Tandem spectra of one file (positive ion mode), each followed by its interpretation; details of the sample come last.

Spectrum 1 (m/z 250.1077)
250.1075[1.000] <C13H16NO4+ (precursor)>
137.0462[0.502]
104.0529[0.399]
125.0964[0.323] <C8H13O+>
81.0336[0.284] <C5H5O+>
56.0500[0.199] <C3H6N+>
107.0857[0.187] <C8H11+>
72.0810[0.181] <C4H10N+>
215.0913[0.125]
86.0965[0.119] <C5H12N+>
70.0654[0.118] <C4H8N+>
232.1183[0.109]
169.0860[0.100] <C9H13O3+>
84.0809[0.099] <C5H10N+>
97.0648[0.096] <C6H9O+>
232.0971[0.089] <C13H14NO3+>
95.0492[0.086] <C6H7O+>
232.1330[0.078]
206.0811[0.076] <C11H12NO3+>
186.1133[0.075]
234.1125[0.068]
120.0811[0.066] <C8H10N+>
151.0757[0.064] <C9H11O2+>
197.0813[0.058] <C10H13O4+>
206.1179[0.056] <C12H16NO2+>
74.0603[0.054] <C3H8NO+>
233.0918[0.053]
99.0441[0.051] <C5H7O2+>
204.1024[0.049] <C12H14NO2+>
194.0817[0.046] <C10H12NO3+>
129.1025[0.046]
155.0703[0.046] <C8H11O3+>
233.1025[0.045]
109.0650[0.045] <C7H9O+>
87.0441[0.044] <C4H7O2+>
197.1176[0.043]
ID: Ion formula probably C13H16NO4+. May be an in-source fragment. Eluted at 36 s.

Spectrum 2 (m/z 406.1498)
283.0966[1.000] <C17H15O4+>
371.1127[0.801] <C20H19O7+>
325.1072[0.602] <C19H17O5+>
297.1125[0.315] <C18H17O4+>
343.1172[0.305] <C19H19O6+>
284.0998[0.228]
353.1015[0.205] <C20H17O6+>
372.1156[0.186]
83.0493[0.182] <C5H7O+>
101.0598[0.168] <C5H9O2+>
99.0442[0.161] <C5H7O2+>
85.0650[0.160] <C5H9O+>
97.0649[0.149] <C6H9O+>
326.1109[0.144]
109.0650[0.142] <C7H9O+>
71.0494[0.142] <C4H7O+>
311.0913[0.141] <C18H15O5+>
81.0701[0.137] <C6H9+>
137.0601[0.127] <C8H9O2+>
89.0598[0.125] <C4H9O2+>
107.0856[0.123] <C8H11+>
95.0493[0.119] <C6H7O+>
125.0963[0.116] <C8H13O+>
111.0806[0.113] <C7H11O+>
373.1284[0.113]
149.0964[0.113] <C10H13O+>
153.0911[0.110] <C9H13O2+>
315.1227[0.109] <C18H19O5+>
143.1069[0.104] <C8H15O2+>
123.0807[0.101] <C8H11O+>
55.0547[0.096] <C4H7+>
86.0965[0.096]
155.1068[0.096] <C9H15O2+>
236.1281[0.094] <C13H18NO3+>
95.0856[0.091] <C7H11+>
70.0655[0.090]
ID: C20H24NO8+; most likely C20H20O8 as [M+NH4]+. No structure assigned. Eluted at 183 s.

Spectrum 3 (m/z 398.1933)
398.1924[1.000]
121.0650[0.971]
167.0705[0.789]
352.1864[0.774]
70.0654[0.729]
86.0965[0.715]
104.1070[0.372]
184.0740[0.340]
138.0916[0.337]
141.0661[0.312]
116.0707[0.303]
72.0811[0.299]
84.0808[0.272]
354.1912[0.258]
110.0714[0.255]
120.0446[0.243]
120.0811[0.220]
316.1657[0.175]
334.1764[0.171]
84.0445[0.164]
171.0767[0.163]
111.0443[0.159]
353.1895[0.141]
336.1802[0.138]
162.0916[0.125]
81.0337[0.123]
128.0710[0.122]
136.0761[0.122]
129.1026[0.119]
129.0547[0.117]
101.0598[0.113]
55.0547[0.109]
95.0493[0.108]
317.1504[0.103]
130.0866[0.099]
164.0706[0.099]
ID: Low-mass fragments fit 171.0767 C7H11N2O3+, 167.0705 C9H11O3+, 141.0661 C6H9N2O2+, 138.0916 C8H12NO+, 136.0761 C8H10NO+, 130.0866 C6H12NO2+, 129.1026 C6H13N2O+, 129.0547 C6H9O3+, 128.0710 C6H10NO2+, 121.0650 C8H9O+, 120.0811 C8H10N+, 116.0707 C5H10NO2+, 111.0443 C6H7O2+, 110.0714 C5H8N3+, 104.1070 C5H14NO+, 101.0598 C5H9O2+, 95.0493 C6H7O+, 86.0965 C5H12N+, 84.0808 C5H10N+, 84.0445 C4H6NO+, 81.0337 C5H5O+, 72.0811 C4H10N+, 70.0654 C4H8N+, 55.0547 C4H7+. Often a marker: 120.0811 (phenylalanine immonium), 110.0714 (histidine immonium), 104.1070 (choline); isomers are possible. Candidate ion formulas, none certain: C18H28N3O7+ (score 0.27, explains 95%). Eluted at 136 s.

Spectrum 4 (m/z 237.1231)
192.0658[1.000] <C10H10NO3+>
192.1023[0.645] <C11H14NO2+>
132.0481[0.398]
175.1233[0.336] <C11H15N2+>
148.1124[0.319] <C10H14N+>
197.0674[0.276]
220.0967[0.260] <C12H14NO3+>
89.0598[0.213]
87.0442[0.193] <C4H7O2+>
193.1340[0.184] <C11H17N2O+>
164.0706[0.182] <C9H10NO2+>
86.0602[0.176] <C4H8NO+>
237.1221[0.147] <C12H17N2O3+ (precursor)>
84.0810[0.143] <C5H10N+>
155.1068[0.142] <C9H15O2+>
215.9119[0.139]
120.0811[0.134] <C8H10N+>
139.0756[0.130] <C8H11O2+>
157.0858[0.130] <C8H13O3+>
213.9411[0.114]
178.0726[0.105]
174.0588[0.099]
163.0755[0.094] <C10H11O2+>
133.0322[0.092]
193.0695[0.091]
133.0861[0.083]
93.0700[0.072] <C7H9+>
194.0815[0.072] <C10H12NO3+>
219.1128[0.068] <C12H15N2O2+>
105.0336[0.067] <C7H5O+>
185.9016[0.064]
70.0655[0.062] <C4H8N+>
163.1231[0.062] <C10H15N2+>
146.0603[0.060] <C9H8NO+>
175.0966[0.060]
191.0819[0.059] <C10H11N2O2+>
ID: The ion is C12H17N2O3+. A better scan would help confirm this. Eluted at 49 s.

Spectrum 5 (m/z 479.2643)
99.0441[1.000] <C5H7O2+>
180.1023[0.578]
107.0493[0.563] <C7H7O+>
247.1689[0.540] <C16H23O2+>
109.0650[0.428] <C7H9O+>
71.0494[0.424] <C4H7O+>
109.1014[0.405] <C8H13+>
133.1015[0.396] <C10H13+>
125.0964[0.377] <C8H13O+>
281.1537[0.373]
123.0805[0.354] <C8H11O+>
159.1170[0.344] <C12H15+>
189.1279[0.302] <C13H17O+>
107.0855[0.290] <C8H11+>
119.0858[0.288] <C9H11+>
95.0856[0.288] <C7H11+>
69.0702[0.277] <C5H9+>
59.0496[0.264] <C3H7O+>
135.0808[0.259] <C9H11O+>
425.2334[0.259] <C26H33O5+>
83.0493[0.257] <C5H7O+>
153.0911[0.251] <C9H13O2+>
145.1015[0.250] <C11H13+>
93.0700[0.247] <C7H9+>
131.0859[0.247] <C10H11+>
55.0547[0.241] <C4H7+>
137.0966[0.241] <C9H13O+>
211.0757[0.240] <C14H11O2+>
149.0963[0.240] <C10H13O+>
171.1169[0.230] <C13H15+>
81.0700[0.222] <C6H9+>
173.1330[0.219] <C13H17+>
187.1485[0.213] <C14H19+>
69.0339[0.213] <C4H5O+>
121.1013[0.211] <C9H13+>
147.1171[0.204] <C11H15+>
ID: Ion formula probably C26H39O8+. Eluted at 213 s.

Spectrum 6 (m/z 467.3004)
85.0649[1.000] <C5H9O+>
111.0806[0.800] <C7H11O+>
99.0805[0.342] <C6H11O+>
413.2686[0.297] <C26H37O4+>
395.2580[0.229] <C26H35O3+>
125.0965[0.186] <C8H13O+>
95.0855[0.185] <C7H11+>
107.0857[0.161] <C8H11+>
99.0441[0.142] <C5H7O2+>
133.1016[0.139] <C10H13+>
125.0601[0.136] <C7H9O2+>
159.1168[0.130] <C12H15+>
109.1014[0.129] <C8H13+>
83.0857[0.128] <C6H11+>
227.1279[0.127] <C12H19O4+>
81.0700[0.122] <C6H9+>
119.0857[0.120] <C9H11+>
431.2787[0.118] <C26H39O5+>
121.1015[0.117] <C9H13+>
97.1012[0.116] <C7H13+>
157.1013[0.111] <C12H13+>
59.0496[0.109] <C3H7O+>
147.1170[0.106] <C11H15+>
161.0962[0.103] <C11H13O+>
145.1015[0.097] <C11H13+>
141.0662[0.096]
185.1328[0.096] <C14H17+>
55.0547[0.095] <C4H7+>
245.1385[0.095] <C12H21O5+>
171.1168[0.093] <C13H15+>
93.0699[0.092] <C7H9+>
173.1326[0.091] <C13H17+>
414.2716[0.090]
123.0807[0.088] <C8H11O+>
183.1175[0.087] <C14H15+>
377.2478[0.086] <C26H33O2+>
ID: C26H43O7+; most likely C26H42O7 as [M+H]+. No structure assigned. Eluted at 215 s.

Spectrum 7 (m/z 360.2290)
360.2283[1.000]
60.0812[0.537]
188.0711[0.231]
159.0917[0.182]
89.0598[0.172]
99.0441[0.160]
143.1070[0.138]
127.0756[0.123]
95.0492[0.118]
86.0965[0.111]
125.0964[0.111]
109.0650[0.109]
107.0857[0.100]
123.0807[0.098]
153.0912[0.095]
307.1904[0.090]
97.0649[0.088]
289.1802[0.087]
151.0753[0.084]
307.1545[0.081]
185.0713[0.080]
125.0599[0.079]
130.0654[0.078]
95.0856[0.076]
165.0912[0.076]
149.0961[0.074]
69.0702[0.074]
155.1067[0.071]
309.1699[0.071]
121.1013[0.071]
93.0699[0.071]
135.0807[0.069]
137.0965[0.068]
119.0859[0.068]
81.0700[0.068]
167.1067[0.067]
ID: Low-mass fragments fit 165.0912 C10H13O2+, 159.0917 C10H11N2+, 155.1067 C9H15O2+, 153.0912 C9H13O2+, 149.0961 C10H13O+, 143.1070 C8H15O2+, 137.0965 C9H13O+, 135.0807 C9H11O+, 130.0654 C9H8N+, 127.0756 C7H11O2+, 125.0964 C8H13O+, 125.0599 C7H9O2+, 123.0807 C8H11O+, 121.1013 C9H13+, 119.0859 C9H11+, 109.0650 C7H9O+, 107.0857 C8H11+, 99.0441 C5H7O2+, 97.0649 C6H9O+, 95.0856 C7H11+, 95.0492 C6H7O+, 93.0699 C7H9+, 89.0598 C4H9O2+, 86.0965 C5H12N+, 81.0700 C6H9+, 69.0702 C5H9+, 60.0812 C3H10N+. Often a marker: 159.0917 (tryptophan immonium), 89.0598 (polyethylene glycol unit), 86.0965 (leucine or isoleucine immonium); isomers are possible. Candidate ion formulas, none certain: C20H30N3O3+ (score 0.09, explains 96%). Eluted at 170 s.

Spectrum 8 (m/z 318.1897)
265.1435[1.000] <C15H21O4+>
99.0441[0.629] <C5H7O2+>
116.0708[0.579]
283.1540[0.466] <C15H23O5+>
247.1327[0.367] <C15H19O3+>
95.0491[0.344] <C6H7O+>
267.1591[0.309]
86.0965[0.297]
74.0967[0.277]
183.1021[0.275] <C10H15O3+>
70.0654[0.250]
72.0811[0.242]
159.1120[0.231]
167.1066[0.220] <C10H15O2+>
121.1013[0.217] <C9H13+>
165.0911[0.213] <C10H13O2+>
109.0649[0.196] <C7H9O+>
120.0810[0.196]
123.0806[0.195] <C8H11O+>
249.1484[0.184]
177.1024[0.182]
84.0809[0.179]
301.1175[0.171]
93.0699[0.169] <C7H9+>
153.0911[0.168] <C9H13O2+>
132.0295[0.166]
101.0598[0.165] <C5H9O2+>
137.0963[0.162] <C9H13O+>
266.1470[0.160]
209.1175[0.160] <C12H17O3+>
219.1382[0.159] <C14H19O2+>
111.0806[0.158] <C7H11O+>
107.0856[0.156] <C8H11+>
95.0856[0.151] <C7H11+>
149.0963[0.148] <C10H13O+>
205.1228[0.141] <C13H17O2+>
ID: Ion formula probably C15H28NO6+. Eluted at 138 s.

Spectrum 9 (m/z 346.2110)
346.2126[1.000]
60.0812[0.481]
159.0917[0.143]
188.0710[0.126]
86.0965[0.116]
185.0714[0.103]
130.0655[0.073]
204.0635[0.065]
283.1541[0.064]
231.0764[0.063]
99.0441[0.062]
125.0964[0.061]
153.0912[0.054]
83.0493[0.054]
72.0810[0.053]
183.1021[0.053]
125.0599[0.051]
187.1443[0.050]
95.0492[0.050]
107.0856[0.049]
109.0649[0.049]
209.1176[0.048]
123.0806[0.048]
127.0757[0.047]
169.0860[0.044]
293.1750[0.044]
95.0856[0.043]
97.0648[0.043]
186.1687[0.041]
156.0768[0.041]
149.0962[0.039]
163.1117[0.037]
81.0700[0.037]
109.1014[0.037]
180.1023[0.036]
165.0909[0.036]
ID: Low-mass fragments fit 163.1117 C11H15O+, 159.0917 C10H11N2+, 156.0768 C6H10N3O2+, 153.0912 C9H13O2+, 149.0962 C10H13O+, 130.0655 C9H8N+, 127.0757 C7H11O2+, 125.0964 C8H13O+, 125.0599 C7H9O2+, 123.0806 C8H11O+, 109.1014 C8H13+, 109.0649 C7H9O+, 107.0856 C8H11+, 99.0441 C5H7O2+, 97.0648 C6H9O+, 95.0856 C7H11+, 95.0492 C6H7O+, 86.0965 C5H12N+, 83.0493 C5H7O+, 81.0700 C6H9+, 72.0810 C4H10N+, 60.0812 C3H10N+. Often a marker: 159.0917 (tryptophan immonium), 130.0655 (indole methylene), 86.0965 (leucine or isoleucine immonium); isomers are possible. Eluted at 160 s.

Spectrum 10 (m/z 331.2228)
84.0809[1.000] <C5H10N+>
130.0867[0.759] <C6H12NO2+>
331.2230[0.577] <C16H31N2O5+ (precursor)>
149.0600[0.479] <C9H9O2+>
86.0966[0.236] <C5H12N+>
268.1909[0.234] <C15H26NO3+>
268.8912[0.111]
70.0654[0.108] <C4H8N+>
116.0708[0.087] <C5H10NO2+>
72.0811[0.085] <C4H10N+>
160.0760[0.063] <C10H10NO+>
129.1025[0.061] <C6H13N2O+>
131.0902[0.052]
187.1446[0.051] <C9H19N2O2+>
84.0446[0.049] <C4H6NO+>
250.8816[0.047]
269.1940[0.043]
121.0284[0.043] <C7H5O2+>
184.1339[0.043] <C10H18NO2+>
229.1545[0.041] <C11H21N2O3+>
ID: C16H31N2O5+; most likely C16H30N2O5 as [M+H]+. No structure assigned. Eluted at 87 s.

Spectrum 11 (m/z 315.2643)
142.0866[1.000] <C7H12NO2+>
87.0441[0.558] <C4H7O2+>
86.0965[0.226] <C5H12N+>
256.1908[0.208] <C14H26NO3+>
315.2646[0.205] <C17H35N2O3+ (precursor)>
149.0599[0.177] <C9H9O2+>
175.0966[0.123]
84.0809[0.119] <C5H10N+>
116.0709[0.087] <C5H10NO2+>
143.0897[0.071]
145.1700[0.065] <C8H21N2+>
70.0655[0.061] <C4H8N+>
128.0709[0.055] <C6H10NO2+>
172.1330[0.055] <C9H18NO2+>
130.0866[0.053] <C6H12NO2+>
173.1288[0.052] <C8H17N2O2+>
72.0810[0.051] <C4H10N+>
257.1941[0.041]
ID: Ion formula probably C17H35N2O3+. Eluted at 89 s.

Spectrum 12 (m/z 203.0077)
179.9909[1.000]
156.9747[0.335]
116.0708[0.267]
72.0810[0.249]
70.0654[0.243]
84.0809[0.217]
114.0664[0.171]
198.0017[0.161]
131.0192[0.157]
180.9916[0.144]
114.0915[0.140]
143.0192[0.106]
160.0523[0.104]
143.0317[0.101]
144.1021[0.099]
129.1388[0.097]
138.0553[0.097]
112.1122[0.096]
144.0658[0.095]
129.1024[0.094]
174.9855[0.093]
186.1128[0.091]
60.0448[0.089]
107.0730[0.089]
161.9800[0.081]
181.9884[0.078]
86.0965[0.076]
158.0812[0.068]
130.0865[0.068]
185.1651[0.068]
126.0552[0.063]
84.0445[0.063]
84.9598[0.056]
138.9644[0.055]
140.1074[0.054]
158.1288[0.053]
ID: Unassigned. Eluted at 15 s.

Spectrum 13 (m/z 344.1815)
116.0708[1.000] <C5H10NO2+>
86.0965[0.566] <C5H12N+>
70.0654[0.556] <C4H8N+>
72.0811[0.551] <C4H10N+>
231.0976[0.533] <C9H15N2O5+>
183.1133[0.481] <C9H15N2O2+>
182.1292[0.466] <C9H16N3O+>
118.0865[0.431] <C5H12NO2+>
184.0433[0.359]
89.0597[0.242] <C4H9O2+>
327.2025[0.224]
84.0810[0.222] <C5H10N+>
133.0862[0.208] <C6H13O3+>
200.1396[0.176] <C9H18N3O2+>
264.0181[0.174]
283.1293[0.147] <C13H19N2O5+>
164.1075[0.144] <C10H14NO+>
210.1241[0.122] <C10H16N3O2+>
238.1302[0.114]
201.1239[0.112] <C9H17N2O3+>
282.0284[0.103]
84.0445[0.094] <C4H6NO+>
211.1082[0.085] <C10H15N2O3+>
150.0917[0.084] <C9H12NO+>
185.1653[0.083] <C10H21N2O+>
344.1831[0.080] <C15H26N3O6+ (precursor)>
228.1343[0.078] <C10H18N3O3+>
229.1182[0.076] <C10H17N2O4+>
320.9940[0.076]
155.1179[0.074] <C8H15N2O+>
83.0605[0.070] <C4H7N2+>
130.0865[0.067] <C6H12NO2+>
128.0707[0.065] <C6H10NO2+>
55.0547[0.064] <C4H7+>
269.1137[0.063] <C12H17N2O5+>
140.0711[0.059] <C7H10NO2+>
ID: [M+H]+ of C15H25N3O6; a weak lead is Leu-Asp-Pro, CC(C)CC(N)C(=O)NC(CC(=O)O)C(=O)N1CCCC1C(=O)O or something close to it. Eluted at 47 s.
Possible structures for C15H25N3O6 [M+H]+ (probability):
- 0.16 Leu-Asp-Pro, CC(C)CC(N)C(=O)NC(CC(=O)O)C(=O)N1CCCC1C(=O)O
- 0.06 Ile-Asp-Pro, CCC(C)C(N)C(=O)NC(CC(=O)O)C(=O)N1CCCC1C(=O)O
- 0.78 something else

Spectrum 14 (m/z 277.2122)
200.1286[1.000] <C10H18NO3+>
218.1388[0.667] <C10H20NO4+>
84.0815[0.425] <C5H10N+>
158.1176[0.230] <C8H16NO2+>
86.0971[0.226] <C5H12N+>
128.0709[0.215] <C6H10NO2+>
130.0866[0.200] <C6H12NO2+>
223.1442[0.176]
124.9229[0.130]
180.9042[0.129]
146.1178[0.122] <C7H16NO2+>
163.0615[0.121]
201.1321[0.113]
225.1234[0.111]
236.9412[0.109]
98.0971[0.107] <C6H12N+>
132.1022[0.100] <C6H14NO2+>
277.2121[0.094] <C13H29N2O4+ (precursor)>
219.1422[0.084]
84.0451[0.083] <C4H6NO+>
164.1072[0.081] <C10H14NO+>
122.9247[0.078]
193.9985[0.077]
260.1124[0.068]
81.0342[0.064] <C5H5O+>
145.1702[0.061] <C8H21N2+>
128.1072[0.059] <C7H14NO+>
114.0664[0.059]
254.9520[0.057]
129.1025[0.057] <C6H13N2O+>
130.0502[0.056] <C5H8NO3+>
146.1542[0.052] <C8H20NO+>
70.0660[0.051] <C4H8N+>
148.0607[0.050] <C5H10NO4+>
130.1230[0.049] <C7H16NO+>
72.0816[0.047] <C4H10N+>
ID: Ion formula probably C13H29N2O4+. Eluted at 15 s.

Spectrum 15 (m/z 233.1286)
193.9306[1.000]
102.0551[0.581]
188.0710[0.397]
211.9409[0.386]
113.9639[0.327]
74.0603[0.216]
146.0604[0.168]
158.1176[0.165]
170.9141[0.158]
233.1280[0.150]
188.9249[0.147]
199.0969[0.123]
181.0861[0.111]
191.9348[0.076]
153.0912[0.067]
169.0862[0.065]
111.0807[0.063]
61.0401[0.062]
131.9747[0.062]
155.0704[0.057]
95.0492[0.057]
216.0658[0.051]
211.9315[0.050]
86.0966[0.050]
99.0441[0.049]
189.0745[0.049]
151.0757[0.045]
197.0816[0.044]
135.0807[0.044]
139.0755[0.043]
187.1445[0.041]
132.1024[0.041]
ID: The ion is C13H17N2O2+. Much of the strong signal is not assigned to this ion. Eluted at 88 s.

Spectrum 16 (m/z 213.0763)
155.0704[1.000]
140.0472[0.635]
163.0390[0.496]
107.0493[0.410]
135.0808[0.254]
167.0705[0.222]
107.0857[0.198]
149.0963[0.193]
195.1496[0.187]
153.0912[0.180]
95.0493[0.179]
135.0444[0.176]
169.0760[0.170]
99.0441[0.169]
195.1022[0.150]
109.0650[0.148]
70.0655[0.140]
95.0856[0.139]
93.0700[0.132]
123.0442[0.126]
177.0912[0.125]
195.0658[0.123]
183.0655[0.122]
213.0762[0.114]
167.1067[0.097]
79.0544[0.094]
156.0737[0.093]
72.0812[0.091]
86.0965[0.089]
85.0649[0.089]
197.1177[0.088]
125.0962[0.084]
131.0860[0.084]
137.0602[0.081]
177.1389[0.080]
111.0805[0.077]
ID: Neutral losses: H2O to 195.0658, CH2O to 183.0655, CH2O2 to 167.0705. Low-mass fragments fit 167.0705 C9H11O3+, 155.0704 C8H11O3+, 153.0912 C9H13O2+, 137.0602 C8H9O2+, 135.0808 C9H11O+, 125.0962 C8H13O+, 123.0442 C7H7O2+, 111.0805 C7H11O+, 109.0650 C7H9O+, 107.0857 C8H11+, 107.0493 C7H7O+, 99.0441 C5H7O2+, 95.0856 C7H11+, 95.0493 C6H7O+, 93.0700 C7H9+, 85.0649 C5H9O+, 79.0544 C6H7+, 70.0655 C4H8N+. Eluted at 122 s.

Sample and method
Species: Homo sapiens
MS platform: Q Exactive
Study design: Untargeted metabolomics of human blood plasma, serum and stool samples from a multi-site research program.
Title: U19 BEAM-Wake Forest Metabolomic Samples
Keywords: Serum, Plasma, Fecal
